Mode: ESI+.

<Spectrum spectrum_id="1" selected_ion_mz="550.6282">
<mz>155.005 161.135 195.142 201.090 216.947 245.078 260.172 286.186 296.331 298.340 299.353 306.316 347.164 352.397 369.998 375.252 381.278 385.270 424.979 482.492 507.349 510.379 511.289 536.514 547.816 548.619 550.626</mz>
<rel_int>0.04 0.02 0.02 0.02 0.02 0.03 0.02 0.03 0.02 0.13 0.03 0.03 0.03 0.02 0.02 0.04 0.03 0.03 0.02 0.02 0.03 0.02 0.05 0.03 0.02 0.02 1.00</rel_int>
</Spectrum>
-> Tentative composition C38H80N+. Retention time: 433 s.

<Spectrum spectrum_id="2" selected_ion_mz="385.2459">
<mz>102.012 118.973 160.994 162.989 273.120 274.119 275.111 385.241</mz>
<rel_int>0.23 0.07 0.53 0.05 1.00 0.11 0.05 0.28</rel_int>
<ann>"" "C2H3N2S2+" "" "" "C11H21N4S2+" "" "" "C19H37N4S2+ (precursor)"</ann>
</Spectrum>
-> Likely formula C19H36N4S2 ([M+H]+, ion C19H37N4S2+). Retention time: 435 s.
Candidates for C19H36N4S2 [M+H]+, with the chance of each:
  4,6-bis(octylsulfanyl)-1,3,5-triazin-2-amine, CCCCCCCCSc1nc(N)nc(SCCCCCCCC)n1 0.23
  6-(dioctylamino)-1H-1,3,5-triazine-2,4-dithione, CCCCCCCCN(CCCCCCCC)c1nc(=S)[nH]c(=S)[nH]1 0.09
  CCCCC(CC)CSc1nc(N)nc(SCC(CC)CCCC)n1 (in silico) 0.07
  6-[bis(2-ethylhexyl)amino]-1H-1,3,5-triazine-2,4-dithione, CCCCC(CC)CN(CC(CC)CCCC)c1nc(=S)[nH]c(=S)[nH]1 0.03
  other 0.58

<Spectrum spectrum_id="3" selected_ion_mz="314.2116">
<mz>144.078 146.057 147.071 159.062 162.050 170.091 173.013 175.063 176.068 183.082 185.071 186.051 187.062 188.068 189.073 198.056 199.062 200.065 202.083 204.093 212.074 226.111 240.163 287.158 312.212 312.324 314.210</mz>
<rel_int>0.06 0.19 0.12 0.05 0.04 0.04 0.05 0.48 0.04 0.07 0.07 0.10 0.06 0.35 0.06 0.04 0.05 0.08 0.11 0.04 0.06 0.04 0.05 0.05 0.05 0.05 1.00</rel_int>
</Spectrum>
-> Tentative composition C20H28NO2+. A better scan would help confirm this. Retention time: 435 s.

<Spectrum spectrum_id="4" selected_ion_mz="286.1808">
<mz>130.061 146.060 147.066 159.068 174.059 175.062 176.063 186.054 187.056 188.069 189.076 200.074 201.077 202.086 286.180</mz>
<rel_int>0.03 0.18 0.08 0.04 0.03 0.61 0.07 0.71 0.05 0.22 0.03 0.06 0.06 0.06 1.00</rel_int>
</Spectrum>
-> Reads as calcium adduct ion (CaC15H29NNa+). Retention time: 439 s.

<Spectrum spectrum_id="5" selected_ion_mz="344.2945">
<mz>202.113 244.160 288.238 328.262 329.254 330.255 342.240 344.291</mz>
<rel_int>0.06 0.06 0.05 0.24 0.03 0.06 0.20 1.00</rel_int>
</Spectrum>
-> Tentative composition C23H38NO+. A better scan would help confirm this. Retention time: 443 s.

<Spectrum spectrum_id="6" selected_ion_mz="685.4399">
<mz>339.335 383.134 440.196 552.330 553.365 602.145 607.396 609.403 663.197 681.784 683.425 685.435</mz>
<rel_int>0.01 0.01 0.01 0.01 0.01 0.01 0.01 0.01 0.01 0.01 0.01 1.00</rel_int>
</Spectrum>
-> The ion is C42H63NaO4P+. This ion alone may not settle the call. Retention time: 451 s.

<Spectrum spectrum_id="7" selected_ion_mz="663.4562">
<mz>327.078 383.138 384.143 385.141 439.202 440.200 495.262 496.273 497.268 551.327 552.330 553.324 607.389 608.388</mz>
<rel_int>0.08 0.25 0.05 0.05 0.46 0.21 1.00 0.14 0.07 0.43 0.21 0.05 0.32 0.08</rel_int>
<ann>"" "C22H24O4P+" "" "" "C26H32O4P+" "" "C30H40O4P+" "" "" "C34H48O4P+" "" "" "C38H56O4P+ loss of C4H8" ""</ann>
</Spectrum>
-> Likely Tris(2,4-di-tert-butylphenyl)phosphate, CC(C)(C)c1ccc(OP(=O)(Oc2ccc(C(C)(C)C)cc2C(C)(C)C)Oc2ccc(C(C)(C)C)cc2C(C)(C)C)c(C(C)(C)C)c1 (C42H63O4P, [M+H]+). Retention time: 451 s.
Candidates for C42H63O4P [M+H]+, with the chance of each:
  Tris(2,4-di-tert-butylphenyl)phosphate, CC(C)(C)c1ccc(OP(=O)(Oc2ccc(C(C)(C)C)cc2C(C)(C)C)Oc2ccc(C(C)(C)C)cc2C(C)(C)C)c(C(C)(C)C)c1 0.83
  other 0.17

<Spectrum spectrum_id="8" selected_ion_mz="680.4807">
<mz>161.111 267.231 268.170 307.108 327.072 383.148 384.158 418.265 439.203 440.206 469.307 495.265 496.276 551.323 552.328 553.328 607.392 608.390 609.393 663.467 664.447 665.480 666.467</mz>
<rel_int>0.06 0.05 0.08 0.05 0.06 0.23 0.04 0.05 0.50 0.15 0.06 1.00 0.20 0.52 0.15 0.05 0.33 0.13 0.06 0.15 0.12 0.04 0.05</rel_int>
<ann>"" "" "" "C16H20O4P+" "" "" "" "" "C26H32O4P+" "" "" "C30H40O4P+" "" "C34H48O4P+" "" "" "C38H56O4P+ loss of C4H11N" "C37H55NO4P+ loss of C5H12" "" "" "C41H63NO4P+ loss of CH4" "" "C41H65NO4P+ loss of CH2"</ann>
</Spectrum>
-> Likely Tris(2,4-di-tert-butylphenyl)phosphate, CC(C)(C)c1ccc(OP(=O)(Oc2ccc(C(C)(C)C)cc2C(C)(C)C)Oc2ccc(C(C)(C)C)cc2C(C)(C)C)c(C(C)(C)C)c1 (C42H63O4P, [M+NH4]+). Class: Organic phosphoric acids and derivatives. Retention time: 452 s.
Candidates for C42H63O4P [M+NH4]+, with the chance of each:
  Tris(2,4-di-tert-butylphenyl)phosphate, CC(C)(C)c1ccc(OP(=O)(Oc2ccc(C(C)(C)C)cc2C(C)(C)C)Oc2ccc(C(C)(C)C)cc2C(C)(C)C)c(C(C)(C)C)c1 0.83
  other 0.17

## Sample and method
Organism: Pseudomonas aeruginosa
MS platform: microTOF LC
Genotype: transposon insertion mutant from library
Strain: PA14
Extract: ethyl acetate/methanol
Dataset: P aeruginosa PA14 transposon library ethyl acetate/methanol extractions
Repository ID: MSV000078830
